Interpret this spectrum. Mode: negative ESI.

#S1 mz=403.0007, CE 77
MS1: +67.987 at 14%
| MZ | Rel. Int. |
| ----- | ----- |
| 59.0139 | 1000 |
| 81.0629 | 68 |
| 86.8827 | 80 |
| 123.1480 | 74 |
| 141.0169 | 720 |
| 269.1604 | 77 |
Probably not a sample metabolite as such: salt cluster ion, C8H15O12PNa3-. Elutes at 9.0 min.

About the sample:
Sample origin: Escherichia coli
Instrument: Thermo Orbitrap Exploris 240
Preparation in this study: Cells quenched, chloroform/methanol/water extraction with freeze-thaw, methanol precipitation, HILIC (Z-HILIC) Vanquish UHPLC on Orbitrap Exploris 240, positive and negative ESI, data-dependent MS/MS.
Strain: clinical isolate
Material: bacterial cell pellet
Time: 2 h
Dose: 4x MIC
Study: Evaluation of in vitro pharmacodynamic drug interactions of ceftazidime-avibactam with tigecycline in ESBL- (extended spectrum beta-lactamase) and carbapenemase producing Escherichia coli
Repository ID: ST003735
